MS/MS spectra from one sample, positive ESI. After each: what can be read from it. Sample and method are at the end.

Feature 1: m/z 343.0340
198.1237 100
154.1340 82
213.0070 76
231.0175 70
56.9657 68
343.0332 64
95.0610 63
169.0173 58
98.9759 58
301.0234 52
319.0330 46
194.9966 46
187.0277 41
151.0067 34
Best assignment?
Mass differences fit C2H2O to 301.0234. Fragments with one fitting formula: 95.0610 C5H7N2+. CE 27.5.

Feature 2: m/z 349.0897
349.0895 100 C15H18NaO8+ (precursor)
187.0365 11 C9H8NaO3+
234.9900 4
185.0421 3 C6H10NaO5+
127.0390 2 C6H7O3+
69.0343 1 C4H5O+
85.0288 1 C4H5O2+
177.0547 1 C10H9O3+
303.0544 1
70.0659 1
81.0342 1 C5H5O+
72.0814 1
163.0388 1 C9H7O3+
What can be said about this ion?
[M+Na]+ of C15H18O8; a weak lead is O=C(O)C=Cc1ccccc1OC1OC(CO)C(O)C(O)C1O or something close to it. CE 27.5.
Chance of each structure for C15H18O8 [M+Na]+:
- O=C(O)C=Cc1ccc(OC2OC(CO)C(O)C(O)C2O)cc1 (0.30)
- O=C(O)C=Cc1ccccc1OC1OC(CO)C(O)C(O)C1O (0.07)
- O=CC=Cc1ccc(O)c(OC2OC(CO)C(O)C(O)C2O)c1 (0.03)
- Coumaroyl Hexoside, O=C(C=Cc1ccc(O)cc1)OC1OC(CO)C(O)C(O)C1O (0.03)
- not listed (0.57)

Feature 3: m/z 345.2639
95.0861 100 C7H11+
295.2269 93 C18H31O3+
81.0707 87 C6H9+
253.2160 61 C16H29O2+
109.1016 57 C8H13+
67.0552 56 C5H7+
121.1014 54 C9H13+
235.2055 50 C16H27O+
69.0708 47 C5H9+
83.0863 44 C6H11+
135.1170 44 C10H15+
97.1019 38 C7H13+
217.1951 36 C16H25+
107.0861 29 C8H11+
Annotation?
Tentatively the lipid MG 16:1;O (C19H36O5, [M+H]+). CE 27.5.

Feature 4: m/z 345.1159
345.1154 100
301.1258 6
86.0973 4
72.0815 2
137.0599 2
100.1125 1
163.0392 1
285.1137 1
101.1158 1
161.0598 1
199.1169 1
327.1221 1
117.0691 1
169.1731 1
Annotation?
Mass differences fit CO2 to 301.1258. Fragments with one fitting formula: 100.1125 C6H14N+, 72.0815 C4H10N+. CE 27.5.

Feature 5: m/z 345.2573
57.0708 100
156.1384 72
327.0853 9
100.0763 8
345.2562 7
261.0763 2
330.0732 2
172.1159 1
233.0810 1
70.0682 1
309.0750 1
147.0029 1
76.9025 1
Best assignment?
Fragments with one fitting formula: 156.1384 C9H18NO+, 100.0763 C5H10NO+. CE 27.5.

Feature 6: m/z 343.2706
343.2703 100 C17H35N4O3+ (precursor)
173.1397 38 C7H17N4O+
114.0917 32 C6H12NO+
156.1132 27 C7H14N3O+
113.1077 17 C6H13N2+
81.0706 9 C6H9+
135.1170 7 C10H15+
115.0869 7 C5H11N2O+
93.0705 5 C7H9+
131.1181 5 C6H15N2O+
107.0859 5 C8H11+
71.0499 4 C4H7O+
153.1275 4 C10H17O+
72.0816 2 C4H10N+
What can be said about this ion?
Best ion formula, uncertain: C17H35N4O3+. CE 27.5.

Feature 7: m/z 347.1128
137.0599 100 C8H9O2+
299.0913 38 C17H15O5+
329.1020 27 C18H17O6+
317.1018 19 C17H17O6+
181.0651 9 C13H9O+
181.0494 8 C9H9O4+
149.0598 8 C9H9O2+
297.0765 7 C17H13O5+
211.0753 6 C14H11O2+
347.1089 6
239.0706 6 C15H11O3+
163.0389 5 C9H7O3+
213.0903 5
121.0648 5 C8H9O+
What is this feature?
Tentatively COc1cc(C2Oc3c(OC)cc(C(=O)O)cc3C2CO)ccc1O (C18H18O7, [M+H]+). CE 27.5.
Chance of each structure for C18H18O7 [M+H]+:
- COc1cc(C2Oc3c(OC)cc(C(=O)O)cc3C2CO)ccc1O (0.53)
- not listed (0.47)

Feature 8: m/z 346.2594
173.1177 100 C9H17O3+
275.2003 81 C18H27O2+
109.1017 79 C8H13+
67.0550 45 C5H7+
155.1068 42 C9H15O2+
107.0860 39 C8H11+
81.0706 39 C6H9+
195.1384 34
97.1018 28 C7H13+
69.0707 26 C5H9+
95.0861 16 C7H11+
93.0704 16 C7H9+
314.1099 15
125.0963 15 C8H13O+
What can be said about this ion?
C18H36NO5+; most likely C18H32O5 as [M+NH4]+. No structure assigned. Likely class: Fatty Acyls. CE 27.5.

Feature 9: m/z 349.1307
349.1317 100 C16H26FO3S2+ (precursor)
185.0103 23
174.9906 11 C3H8FO3S2+
93.0705 10
189.0055 8 C4H10FO3S2+
81.0706 8 C6H9+
211.0265 8 C7H12FO2S2+
105.0710 8
237.0406 8
308.0928 7
67.0551 7 C5H7+
119.0855 6 C9H11+
203.0200 5 C8H11O2S2+
251.0570 5
What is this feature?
Best ion formula, uncertain: C16H26FO3S2+. CE 27.5.

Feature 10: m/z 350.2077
100.0762 100 C5H10NO+
350.2075 31 C18H28N3O4+ (precursor)
72.0452 19 C3H6NO+
189.0188 4
277.1192 3
72.0816 3
260.0912 2
262.1077 2
291.0784 2
333.1824 2
89.1080 1
247.0503 1
Annotation?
C18H28N3O4+; most likely C18H27N3O4 as [M+H]+. No structure assigned. CE 27.5.
Chance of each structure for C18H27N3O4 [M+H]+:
- CCN(CC)C(=O)Oc1ccc(C=CC(=O)NCCCCN)cc1O (in silico) (0.10)
- not listed (0.90)

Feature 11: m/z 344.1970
344.1970 100 C19H26N3O3+ (precursor)
144.0809 74 C10H10N+
170.0964 70 C12H12N+
188.1308 37 C12H16N2+•
171.1043 14 C12H13N+•
187.1237 8 C12H15N2+
145.0884 5
269.1650 4 C17H21N2O+
132.0808 4 C9H10N+
224.1075 3
72.0815 2
163.0391 1
86.0970 1
216.1237 1
Best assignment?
C19H26N3O3+; most likely C19H25N3O3 as [M+H]+. No structure assigned. CE 27.5.
Chance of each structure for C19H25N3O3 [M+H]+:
- CC1c2[nH]c3ccccc3c2CCN1C(=O)CNC(=O)OC(C)(C)C (0.15)
- not listed (0.85)

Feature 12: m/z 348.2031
348.2031 100 C17H26N5O3+ (precursor)
176.0707 75 C10H10NO2+
114.1029 47 C5H12N3+
72.0816 27 C4H10N+
289.1548 24 C16H21N2O3+
218.0814 22 C12H12NO3+
331.1768 12 C17H23N4O3+
288.1703 7 C16H22N3O2+
115.0866 7 C5H11N2O+
163.0388 6 C9H7O3+
304.1479 6
70.0658 4 C4H8N+
185.0986 4
97.0765 4 C5H9N2+
Best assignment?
C17H26N5O3+; most likely C17H25N5O3 as [M+H]+. No structure assigned. CE 27.5.

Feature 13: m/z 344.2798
125.0964 100 C8H13O+
309.2426 97 C19H33O3+
97.1017 82 C7H13+
203.1277 79 C10H19O4+
107.0861 36 C8H11+
99.0811 28 C6H11O+
277.2168 27 C18H29O2+
71.0864 27 C5H11+
302.9769 25
135.0807 19 C9H11O+
55.0551 19 C4H7+
83.0863 17 C6H11+
291.2320 16 C19H31O2+
67.0551 14 C5H7+
Best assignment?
C19H38NO4+; most likely C19H34O4 as [M+NH4]+. No structure assigned. CE 27.5.

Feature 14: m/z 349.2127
349.2123 100 C19H29N2O4+ (precursor)
225.0910 46
261.1122 43 C15H17O4+
215.1067 38 C14H15O2+
72.0816 29 C4H10N+
243.1016 27
201.0547 24
197.0963 22
89.1080 22 C4H13N2+
215.0716 12
175.0392 8 C10H7O3+
332.1853 7 C19H26NO4+
191.0340 7 C10H7O4+
57.0709 7 C4H9+
Annotation?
C19H29N2O4+; most likely C19H28N2O4 as [M+H]+. No structure assigned. CE 27.5.

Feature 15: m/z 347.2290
347.2291 100 C15H31N4O5+ (precursor)
72.0816 27 C4H10N+
84.0815 17 C5H10N+
129.1023 15 C6H13N2O+
276.1556 13 C11H22N3O5+
258.1455 8 C11H20N3O4+
329.2179 7 C15H29N4O4+
173.1287 7 C8H17N2O2+
84.0564 7 C3H6N3+
86.0971 5 C5H12N+
240.1341 5
130.0862 4 C6H12NO2+
137.0965 4 C9H13O+
56.0504 3 C3H6N+
Annotation?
C15H31N4O5+; most likely C15H30N4O5 as [M+H]+. No structure assigned. CE 27.5.
Chance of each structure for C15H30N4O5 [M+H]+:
- threonylvalyllysine, CC(C)C(NC(=O)C(N)C(C)O)C(=O)NC(CCCCN)C(=O)O (0.14)
- Val-Lys-Thr, CC(C)C(N)C(=O)NC(CCCCN)C(=O)NC(C(=O)O)C(C)O (0.07)
- Thr-Lys-Val, CC(C)C(NC(=O)C(CCCCN)NC(=O)C(N)C(C)O)C(=O)O (0.05)
- valylthreonyllysine, CC(C)C(N)C(=O)NC(C(=O)NC(CCCCN)C(=O)O)C(C)O (0.05)
- serylleucyllysine, CC(C)CC(NC(=O)C(N)CO)C(=O)NC(CCCCN)C(=O)O (0.04)
- not listed (0.65)

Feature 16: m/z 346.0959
346.0956 100 C14H20NO7S+ (precursor)
287.0220 84 C11H11O7S+
205.0498 47 C11H9O4+
104.1076 45 C5H14NO+
72.0816 21 C4H10N+
163.0388 19 C9H7O3+
200.9854 17 C7H5O5S+
161.0235 16 C9H5O3+
86.0971 16 C5H12N+
87.0447 15 C4H7O2+
73.0292 13 C3H5O2+
229.1184 12
199.0059 10 C8H7O4S+
269.0118 7 C11H9O6S+
Best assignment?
Best ion formula, uncertain: C14H20NO7S+. CE 27.5.

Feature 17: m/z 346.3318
346.3317 100 C20H44NO3+ (precursor)
284.2948 58 C18H38NO+
88.0764 19 C4H10NO+
102.0919 11 C5H12NO+
70.0660 7 C4H8N+
240.2685 5 C16H34N+
57.0708 5 C4H9+
328.3222 4 C20H42NO2+
71.0863 2 C5H11+
132.1015 1
85.1019 1
Which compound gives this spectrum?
[M+H]+ of C20H43NO3; a weak lead is 2-[2-(2-hydroxyethoxy)ethyl-tetradecylamino]ethanol, CCCCCCCCCCCCCCN(CCO)CCOCCO or something close to it. CE 27.5.
Chance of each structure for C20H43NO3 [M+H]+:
- 2-[2-(2-hydroxyethoxy)ethyl-tetradecylamino]ethanol, CCCCCCCCCCCCCCN(CCO)CCOCCO (0.54)
- not listed (0.46)

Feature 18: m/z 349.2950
89.0604 100
349.2952 41 C19H41O5+ (precursor)
195.1228 41 C8H19O5+
57.0709 39 C4H9+
133.0860 26
71.0864 25 C5H11+
85.1018 22 C6H13+
177.1120 7
107.0708 5 C4H11O3+
151.0966 4 C6H15O4+
243.2318 2
73.0656 2
99.1170 2
97.1015 1
What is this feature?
[M+H]+ of C19H40O5; probably 2-[2-[2-(2-undecoxyethoxy)ethoxy]ethoxy]ethanol, CCCCCCCCCCCOCCOCCOCCOCCO or a near isomer. Likely class: Organooxygen compounds. CE 27.5.
Chance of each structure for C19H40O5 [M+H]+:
- 2-[2-[2-(2-undecoxyethoxy)ethoxy]ethoxy]ethanol, CCCCCCCCCCCOCCOCCOCCOCCO (0.72)
- not listed (0.28)

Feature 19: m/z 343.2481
325.2375 100 C19H33O4+
293.2111 81 C18H29O3+
125.0962 35 C8H13O+
97.1017 33 C7H13+
83.0862 33 C6H11+
163.1117 28 C11H15O+
55.0553 23 C4H7+
95.0497 23 C6H7O+
107.0859 22 C8H11+
81.0707 20 C6H9+
307.2281 16 C19H31O3+
67.0552 16 C5H7+
93.0706 14 C7H9+
79.0549 13 C6H7+
Identity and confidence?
Tentatively the lipid FA 18:2;O3 methyl ester (C19H34O5, [M+H]+). CE 27.5.

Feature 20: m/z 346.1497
149.0600 100 C9H9O2+
167.0705 92 C9H11O3+
121.0652 78 C8H9O+
107.0497 33 C7H7O+
85.0292 11 C4H5O2+
346.1540 11 C15H24NO8+ (precursor)
55.0188 8 C3H3O+
97.0291 3
72.0816 3
127.0393 2
287.1049 2
308.1800 2
What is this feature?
[M+NH4]+ of C15H20O8; a weak lead is Dihydromelilotoside, O=C(O)CCc1ccccc1OC1OC(CO)C(O)C(O)C1O or something close to it. CE 27.5.
Chance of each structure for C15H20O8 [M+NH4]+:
- Dihydromelilotoside, O=C(O)CCc1ccccc1OC1OC(CO)C(O)C(O)C1O (0.15)
- not listed (0.85)

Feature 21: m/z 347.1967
131.0493 100 C9H7O+
347.1942 26 C19H27N2O4+ (precursor)
199.1442 22 C10H19N2O2+
171.1491 18 C9H19N2O+
88.1129 18 C5H14N+
329.1750 15
103.0549 12 C8H7+
98.0606 11 C5H8NO+
84.0453 5 C4H6NO+
227.1066 5 C15H15O2+
200.1279 3
283.1689 3
154.1228 3
153.1387 3
Best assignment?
C19H27N2O4+; most likely C19H26N2O4 as [M+H]+. No structure assigned. CE 27.5.

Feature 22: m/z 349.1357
349.1351 100 C12H21N4O8+ (precursor)
175.1190 98 C6H15N4O2+
171.0503 48 C4H11O7+
70.0660 35 C4H8N+
145.0347 32
60.0566 26
116.0710 26 C5H10NO2+
243.0350 23
331.0151 19
199.0451 16 C5H11O8+
117.0400 15
158.0925 15 C6H12N3O2+
197.0295 14 C5H9O8+
225.0248 13
What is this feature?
C12H21N4O8+; most likely C12H20N4O8 as [M+H]+. No structure assigned. Likely class: Carboxylic acids and derivatives. CE 27.5.
Chance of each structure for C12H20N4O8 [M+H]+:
- N2-(2-Carboxymethyl-2-hydroxysuccinoyl)arginine, COC(=O)C(O)(CC(=O)O)C(=O)NC(CCCNC(=N)N)C(=O)O (0.38)
- N=C(N)NCCCC(NC(=O)C(O)(CC(=O)O)CC(=O)O)C(=O)O (0.10)
- NC(N)=NCCCC(N)C(=O)OC(=O)CC(O)(CC(=O)O)C(=O)O (0.05)
- not listed (0.47)

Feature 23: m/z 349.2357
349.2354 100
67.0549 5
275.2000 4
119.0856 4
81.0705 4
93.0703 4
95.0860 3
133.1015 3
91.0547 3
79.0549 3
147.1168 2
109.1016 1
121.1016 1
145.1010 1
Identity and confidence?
Fragments with one fitting formula: 147.1168 C11H15+, 145.1010 C11H13+, 133.1015 C10H13+, 121.1016 C9H13+, 119.0856 C9H11+, 109.1016 C8H13+, 95.0860 C7H11+, 93.0703 C7H9+, 91.0547 C7H7+, 81.0705 C6H9+, 79.0549 C6H7+, 67.0549 C5H7+. CE 27.5.

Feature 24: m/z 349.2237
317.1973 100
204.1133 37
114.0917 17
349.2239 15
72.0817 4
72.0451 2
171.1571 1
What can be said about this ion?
Mass differences fit CH4O to 317.1973. Ranked ion formulas (unconfirmed): C18H29N4O3+ (88% of fragment height). If right, neutral C18H28N4O3, [M+H]+. Assuming C18H29N4O3+: assigned ions: 317.1973 C17H25N4O2+, 204.1133 C11H14N3O+, 114.0917 C6H12NO+. CE 27.5.

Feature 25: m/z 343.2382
343.2376 100 C21H31N2O2+ (precursor)
170.0965 87 C12H12N+
177.0546 58
144.0809 35 C10H10N+
202.1467 29 C13H18N2+•
171.1043 26 C12H13N+•
248.1279 20
312.1957 18 C20H26NO2+
158.0964 10 C11H12N+
163.0392 9
201.1390 9 C13H17N2+
145.0281 8 C9H5O2+
137.0598 5 C8H9O2+
72.0813 4 C4H10N+
Which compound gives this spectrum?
Best ion formula, uncertain: C21H31N2O2+. CE 27.5.

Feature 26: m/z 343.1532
343.1532 100 C15H24ClN4O3+ (precursor)
72.0816 32 C4H10N+
137.0598 24
236.1029 22 C11H14N3O3+
284.1046 18 C14H19ClNO3+
177.0546 18
307.1764 16 C15H23N4O3+
185.0364 16 C9H10ClO2+
141.1134 15 C6H13N4+
175.0753 12
99.0921 10 C5H11N2+
149.0599 9
166.0861 8 C9H12NO2+
114.1029 7 C5H12N3+
What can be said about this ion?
C15H24ClN4O3+; most likely C15H23ClN4O3 as [M+H]+. No structure assigned. CE 27.5.

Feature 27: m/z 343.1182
343.1176 100 C19H19O6+ (precursor)
170.0965 27
311.0912 21 C18H15O5+
325.1072 20 C19H17O5+
283.0963 17 C17H15O4+
265.0856 15 C17H13O3+
144.0810 11
237.0914 11 C16H13O2+
255.1024 11 C16H15O3+
111.0446 9 C6H7O2+
282.0894 9 C17H14O4+•
239.0710 9 C15H11O3+
297.1111 8
137.0599 8 C8H9O2+
Identity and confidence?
Composition C19H19O6+; not identified further. CE 27.5.

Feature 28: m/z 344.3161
106.0867 100 C4H12NO2+
88.0763 58 C4H10NO+
344.3160 49 C20H42NO3+ (precursor)
283.2632 16 C18H35O2+
70.0660 13 C4H8N+
57.0708 4
71.0863 3
326.3057 3
95.0863 2
109.1018 1
Identity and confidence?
[M+H]+ of C20H41NO3; probably N,N-bis(2-hydroxyethyl)hexadecanamide, CCCCCCCCCCCCCCCC(=O)N(CCO)CCO or a near isomer. Likely class: Fatty Acyls. CE 27.5.
Chance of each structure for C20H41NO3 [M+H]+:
- N,N-bis(2-hydroxyethyl)hexadecanamide, CCCCCCCCCCCCCCCC(=O)N(CCO)CCO (0.77)
- not listed (0.23)

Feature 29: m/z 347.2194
347.2188 100 C19H32NaO4+ (precursor)
329.2085 20 C19H30NaO3+
157.2016 4
168.9993 3
134.9922 3
Which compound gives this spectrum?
Best ion formula, uncertain: C19H32NaO4+. CE 27.5.

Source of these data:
Organism listed for the study: Selaginella moellendorffii
MS platform: Q Exactive
Dataset: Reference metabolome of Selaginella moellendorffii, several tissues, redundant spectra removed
